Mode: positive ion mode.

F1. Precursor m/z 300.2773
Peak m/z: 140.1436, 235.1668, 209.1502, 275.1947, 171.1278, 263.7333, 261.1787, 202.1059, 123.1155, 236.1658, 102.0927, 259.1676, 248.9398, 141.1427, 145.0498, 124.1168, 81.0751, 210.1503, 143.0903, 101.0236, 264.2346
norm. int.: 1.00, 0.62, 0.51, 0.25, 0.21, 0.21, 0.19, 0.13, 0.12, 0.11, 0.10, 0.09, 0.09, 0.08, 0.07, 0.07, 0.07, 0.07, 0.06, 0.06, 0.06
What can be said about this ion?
No confident match or formula. Retention 240 s.

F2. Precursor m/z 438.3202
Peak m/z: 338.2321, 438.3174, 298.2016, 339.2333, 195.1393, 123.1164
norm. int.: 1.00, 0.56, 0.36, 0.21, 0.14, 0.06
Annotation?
Candidate ion formulas, none certain: C25H44NO5+ (86% of fragment height). Under C25H44NO5+: main product ions: 338.2321 C19H32NO4+, 298.2016 C16H28NO4+, 123.1164 C9H15+. Retention 273 s.

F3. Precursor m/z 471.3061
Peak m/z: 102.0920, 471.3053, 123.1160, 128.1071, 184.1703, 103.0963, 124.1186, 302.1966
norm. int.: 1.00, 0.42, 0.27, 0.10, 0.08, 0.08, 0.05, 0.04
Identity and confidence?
C24H43N2O7+; most likely C24H42N2O7 as [M+H]+. No structure assigned. Confidence 0.80. Retention 279 s.
Fragment ions: m/z 471.3053 C24H43N2O7+ precursor; m/z 184.1703 C11H22NO+; m/z 128.1071 C7H14NO+; m/z 123.1160 C9H15+; m/z 102.0920 C5H12NO+

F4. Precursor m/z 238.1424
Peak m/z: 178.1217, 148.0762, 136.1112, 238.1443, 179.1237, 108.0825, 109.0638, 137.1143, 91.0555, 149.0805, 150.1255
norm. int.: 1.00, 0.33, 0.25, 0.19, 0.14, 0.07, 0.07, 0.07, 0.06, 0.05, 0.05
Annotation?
C13H20NO3+; most likely C13H19NO3 as [M+H]+. No structure assigned. This scan alone may not settle the call. Confidence 0.79. Retention 296 s.
Fragment ions: m/z 238.1443 C13H20NO3+ precursor; m/z 178.1217 C11H16NO+; m/z 148.0762 C9H10NO+; m/z 136.1112 C9H14N+; m/z 109.0638 C7H9O+

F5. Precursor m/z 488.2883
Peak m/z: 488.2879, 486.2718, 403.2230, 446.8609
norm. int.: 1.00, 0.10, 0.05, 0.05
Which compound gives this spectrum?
Best ion formula, uncertain: C28H39N3NaO3+. This scan alone may not settle the call. Retention 298 s.

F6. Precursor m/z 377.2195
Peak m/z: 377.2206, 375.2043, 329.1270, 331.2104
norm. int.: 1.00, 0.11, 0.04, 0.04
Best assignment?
Best ion formula, uncertain: C22H30N2NaO2+. This scan alone may not settle the call. Retention 299 s.

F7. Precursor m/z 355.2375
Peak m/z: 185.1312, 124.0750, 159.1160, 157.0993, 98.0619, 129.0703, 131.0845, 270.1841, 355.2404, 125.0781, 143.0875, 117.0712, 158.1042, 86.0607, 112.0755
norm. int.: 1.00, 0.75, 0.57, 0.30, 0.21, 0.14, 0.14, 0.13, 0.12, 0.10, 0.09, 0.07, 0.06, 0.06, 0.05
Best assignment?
Best ion formula, uncertain: C22H31N2O2+. This scan alone may not settle the call. Retention 304 s.

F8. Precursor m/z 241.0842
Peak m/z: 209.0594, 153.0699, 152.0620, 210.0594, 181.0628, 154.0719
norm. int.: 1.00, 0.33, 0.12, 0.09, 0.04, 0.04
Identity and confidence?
Likely Methyl 2-benzoylbenzoate, COC(=O)c1ccccc1C(=O)c1ccccc1 (C15H12O3, [M+H]+). Likely class: Benzene and substituted derivatives. Confidence 0.78. Retention 318 s.
Fragment ions: m/z 209.0594 C14H9O2+; m/z 153.0699 C12H9+; m/z 152.0620 C12H8+•
Ranked candidates for C15H12O3 [M+H]+: 78% Methyl 2-benzoylbenzoate, COC(=O)c1ccccc1C(=O)c1ccccc1; 22% something else

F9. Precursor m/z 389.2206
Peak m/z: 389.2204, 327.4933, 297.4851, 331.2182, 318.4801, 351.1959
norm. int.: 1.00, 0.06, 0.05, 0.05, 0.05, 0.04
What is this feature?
Best ion formula, uncertain: C23H30N2NaO2+. This scan alone may not settle the call. Retention 321 s.

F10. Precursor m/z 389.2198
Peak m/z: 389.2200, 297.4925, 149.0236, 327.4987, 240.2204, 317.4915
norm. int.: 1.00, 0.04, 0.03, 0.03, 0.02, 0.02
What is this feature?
Best ion formula, uncertain: C23H30N2NaO2+. This scan alone may not settle the call. Retention 322 s.

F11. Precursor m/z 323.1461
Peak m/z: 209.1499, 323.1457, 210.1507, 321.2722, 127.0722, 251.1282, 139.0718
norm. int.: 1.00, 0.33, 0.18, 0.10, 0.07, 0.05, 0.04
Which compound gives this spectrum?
The ion is C15H24NaO6+. This scan alone may not settle the call. Retention 324 s.

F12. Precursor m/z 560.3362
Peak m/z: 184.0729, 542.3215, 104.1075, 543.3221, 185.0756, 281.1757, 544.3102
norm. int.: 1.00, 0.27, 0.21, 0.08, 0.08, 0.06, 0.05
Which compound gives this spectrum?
C28H51NO8P+; most likely C28H50NO8P as [M+H]+. No structure assigned. Confidence 0.99. Retention 324 s.
Fragment ions: m/z 542.3215 C28H49NO7P+; m/z 281.1757 C16H25O4+; m/z 104.1075 C5H14NO+

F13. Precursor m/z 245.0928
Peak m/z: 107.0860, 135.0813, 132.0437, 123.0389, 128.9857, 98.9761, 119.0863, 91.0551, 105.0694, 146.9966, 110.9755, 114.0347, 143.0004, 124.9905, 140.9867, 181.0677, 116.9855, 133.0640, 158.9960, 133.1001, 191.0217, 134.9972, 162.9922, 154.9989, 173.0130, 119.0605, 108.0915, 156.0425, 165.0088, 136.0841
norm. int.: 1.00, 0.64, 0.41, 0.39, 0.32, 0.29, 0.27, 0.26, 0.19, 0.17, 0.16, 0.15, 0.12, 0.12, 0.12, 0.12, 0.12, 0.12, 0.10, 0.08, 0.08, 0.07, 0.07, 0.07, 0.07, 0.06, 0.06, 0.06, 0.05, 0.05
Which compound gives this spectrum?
Fragments with one fitting formula: 119.0863 C9H11+, 119.0605 C7H7N2+, 107.0860 C8H11+, 105.0694 C8H9+. Retention 342 s.

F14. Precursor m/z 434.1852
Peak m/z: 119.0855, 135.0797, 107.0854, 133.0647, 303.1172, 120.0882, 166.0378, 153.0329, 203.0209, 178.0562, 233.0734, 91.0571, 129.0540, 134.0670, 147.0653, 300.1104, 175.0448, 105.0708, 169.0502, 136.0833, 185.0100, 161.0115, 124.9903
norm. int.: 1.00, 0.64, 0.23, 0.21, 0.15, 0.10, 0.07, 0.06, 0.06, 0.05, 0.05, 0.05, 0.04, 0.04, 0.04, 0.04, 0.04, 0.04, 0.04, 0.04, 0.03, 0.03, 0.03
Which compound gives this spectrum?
Fragments with one fitting formula: 119.0855 C9H11+, 107.0854 C8H11+. Retention 344 s.

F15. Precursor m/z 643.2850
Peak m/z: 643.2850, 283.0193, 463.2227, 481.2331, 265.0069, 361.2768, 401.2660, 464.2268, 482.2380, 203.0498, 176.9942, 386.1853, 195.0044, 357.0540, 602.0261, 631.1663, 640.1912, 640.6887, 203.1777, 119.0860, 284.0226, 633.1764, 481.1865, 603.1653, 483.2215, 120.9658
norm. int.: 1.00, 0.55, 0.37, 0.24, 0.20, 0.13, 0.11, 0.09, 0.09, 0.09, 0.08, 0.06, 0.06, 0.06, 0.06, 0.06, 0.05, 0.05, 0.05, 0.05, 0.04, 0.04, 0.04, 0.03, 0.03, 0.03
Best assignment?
Tentatively the lipid LPI 20:4 (C29H49O12P, [M+Na]+). Confidence 0.56. Retention 363 s.
Fragment ions: m/z 643.2850 C29H49NaO12P+ precursor; m/z 481.2331 C23H39NaO7P+; m/z 463.2227 C23H37NaO6P+; m/z 386.1853 C19H31O6P+•; m/z 357.0540 C9H19NaO11P+; m/z 283.0193 C6H13NaO9P+; m/z 119.0860 C9H11+

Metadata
Source: Mus musculus
MS platform: impact
Preparation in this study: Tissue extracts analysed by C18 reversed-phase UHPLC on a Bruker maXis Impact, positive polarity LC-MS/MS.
Method: C18 RP-UHPLC positive maXis Impact
Treatment: Candida colonization
Material: uterus
Repository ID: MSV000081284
